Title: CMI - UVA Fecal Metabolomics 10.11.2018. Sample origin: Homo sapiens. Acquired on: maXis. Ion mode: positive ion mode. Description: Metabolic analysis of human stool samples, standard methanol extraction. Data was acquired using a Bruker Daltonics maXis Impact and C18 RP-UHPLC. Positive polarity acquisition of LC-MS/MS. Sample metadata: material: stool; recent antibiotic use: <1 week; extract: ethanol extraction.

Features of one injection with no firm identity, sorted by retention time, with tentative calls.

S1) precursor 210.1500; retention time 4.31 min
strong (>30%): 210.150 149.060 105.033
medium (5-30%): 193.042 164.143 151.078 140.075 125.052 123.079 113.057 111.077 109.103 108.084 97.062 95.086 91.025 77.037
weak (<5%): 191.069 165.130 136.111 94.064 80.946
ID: Tentative composition C12H20NO2+.

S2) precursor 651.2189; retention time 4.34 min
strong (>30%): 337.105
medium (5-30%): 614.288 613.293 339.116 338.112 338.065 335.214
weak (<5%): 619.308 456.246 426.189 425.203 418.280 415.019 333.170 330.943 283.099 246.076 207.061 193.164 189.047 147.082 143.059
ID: Tentative composition C36H36NaO10+. This scan alone may not settle the call.
Peaks: 337.105 = C18H18NaO5+

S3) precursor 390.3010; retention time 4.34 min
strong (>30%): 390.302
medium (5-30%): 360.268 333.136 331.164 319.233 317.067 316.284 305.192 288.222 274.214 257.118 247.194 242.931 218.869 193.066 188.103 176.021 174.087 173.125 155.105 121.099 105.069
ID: Tentative composition C24H40NO3+.

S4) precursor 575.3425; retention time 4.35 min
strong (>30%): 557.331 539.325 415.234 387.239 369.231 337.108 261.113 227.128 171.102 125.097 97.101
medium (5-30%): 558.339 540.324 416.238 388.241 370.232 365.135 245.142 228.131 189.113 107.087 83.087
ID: Tentative composition C29H51O11+.
Peaks: 558.339 = C29H50O10+• | 539.325 = C29H47O9+ | 415.234 = C21H35O8+ | 387.239 = C20H35O7+ | 261.113 = C15H17O4+ | 227.128 = C12H19O4+ | 189.113 = C9H17O4+ | 171.102 = C9H15O3+ | 125.097 = C8H13O+ | 97.101 = C7H13+ | 83.087 = C6H11+

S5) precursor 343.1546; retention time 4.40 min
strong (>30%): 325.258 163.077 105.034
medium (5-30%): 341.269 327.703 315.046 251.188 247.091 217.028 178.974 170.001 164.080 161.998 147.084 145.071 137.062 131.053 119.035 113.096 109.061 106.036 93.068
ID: Likely Di(propylene glycol) dibenzoate, CC(COCC(C)OC(=O)c1ccccc1)OC(=O)c1ccccc1 or a close isomer (C20H22O5, [M+H]+).
Peaks: 163.077 = C10H11O2+ | 113.096 = C7H13O+ | 105.034 = C7H5O+
Possible structures for C20H22O5 [M+H]+ (probability): Di(propylene glycol) dibenzoate, CC(COCC(C)OC(=O)c1ccccc1)OC(=O)c1ccccc1, p=0.38 | 2-(2-benzoyloxypropoxy)propyl benzoate, CC(COC(=O)c1ccccc1)OCC(C)OC(=O)c1ccccc1, p=0.18 | 3-(3-benzoyloxypropoxy)propyl benzoate, O=C(OCCCOCCCOC(=O)c1ccccc1)c1ccccc1, p=0.08 | something else, p=0.36

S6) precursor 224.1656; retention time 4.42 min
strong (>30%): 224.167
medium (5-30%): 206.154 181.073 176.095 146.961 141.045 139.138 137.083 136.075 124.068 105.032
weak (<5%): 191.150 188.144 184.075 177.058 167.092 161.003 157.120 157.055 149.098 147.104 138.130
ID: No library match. No formula scored well. Losses from the precursor: H2O to 206.154, 2 H2O to 188.144.

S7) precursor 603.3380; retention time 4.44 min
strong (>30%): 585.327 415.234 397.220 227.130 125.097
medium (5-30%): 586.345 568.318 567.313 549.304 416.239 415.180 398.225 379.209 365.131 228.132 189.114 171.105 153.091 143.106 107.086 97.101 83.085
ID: Tentative composition C30H51O12+. This scan alone may not settle the call.

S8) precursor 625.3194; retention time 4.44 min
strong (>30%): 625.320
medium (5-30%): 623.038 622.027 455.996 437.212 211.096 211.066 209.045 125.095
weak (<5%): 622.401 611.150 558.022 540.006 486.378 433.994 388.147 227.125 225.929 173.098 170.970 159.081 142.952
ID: Tentative composition C30H50NaO12+. This scan alone may not settle the call.

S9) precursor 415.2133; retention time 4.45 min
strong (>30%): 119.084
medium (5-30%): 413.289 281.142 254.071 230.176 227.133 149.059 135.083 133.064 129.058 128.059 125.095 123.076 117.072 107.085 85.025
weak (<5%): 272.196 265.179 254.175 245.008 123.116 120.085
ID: Ion formula C24H31O6+; adduct and structure open.

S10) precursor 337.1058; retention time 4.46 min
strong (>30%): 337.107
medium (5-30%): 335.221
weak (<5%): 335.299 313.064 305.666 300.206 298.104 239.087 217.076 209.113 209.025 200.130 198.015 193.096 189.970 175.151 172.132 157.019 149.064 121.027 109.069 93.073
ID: Ion formula C18H18NaO5+; adduct and structure open. This ion alone may not settle the call.

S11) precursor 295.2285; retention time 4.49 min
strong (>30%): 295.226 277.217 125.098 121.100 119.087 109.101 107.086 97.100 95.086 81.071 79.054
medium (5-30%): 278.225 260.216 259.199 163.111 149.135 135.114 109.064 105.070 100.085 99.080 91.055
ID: Ion formula C18H31O3+; adduct and structure open.

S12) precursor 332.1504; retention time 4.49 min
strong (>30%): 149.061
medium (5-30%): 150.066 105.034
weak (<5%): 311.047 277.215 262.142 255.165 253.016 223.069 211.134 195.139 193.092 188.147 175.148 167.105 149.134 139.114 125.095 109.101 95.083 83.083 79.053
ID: Ion formula C18H22NO5+; adduct and structure open. This scan alone may not settle the call.
Peaks: 195.139 = C12H19O2+ | 149.061 = C9H9O2+ | 105.034 = C7H5O+

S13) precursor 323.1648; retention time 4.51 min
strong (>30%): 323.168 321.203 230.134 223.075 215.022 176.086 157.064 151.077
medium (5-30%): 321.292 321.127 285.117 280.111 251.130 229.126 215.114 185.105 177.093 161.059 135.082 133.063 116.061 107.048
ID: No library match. No formula scored well.

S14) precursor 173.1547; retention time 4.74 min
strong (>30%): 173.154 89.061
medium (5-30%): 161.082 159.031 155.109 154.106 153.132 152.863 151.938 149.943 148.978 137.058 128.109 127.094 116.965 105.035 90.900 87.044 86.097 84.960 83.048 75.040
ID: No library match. No formula scored well. Fragments with one fitting formula: 87.044 C4H7O2+.

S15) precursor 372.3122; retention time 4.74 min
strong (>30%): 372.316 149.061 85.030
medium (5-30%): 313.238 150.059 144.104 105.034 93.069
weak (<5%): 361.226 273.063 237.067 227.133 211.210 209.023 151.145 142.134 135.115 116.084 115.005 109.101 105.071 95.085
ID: Tentative composition C21H42NO4+. Likely class: Fatty Acyls.
Peaks: 372.316 = precursor | 313.238 = C18H33O4+ | 149.061 = C9H9O2+ | 109.101 = C8H13+ | 105.071 = C8H9+ | 105.034 = C7H5O+
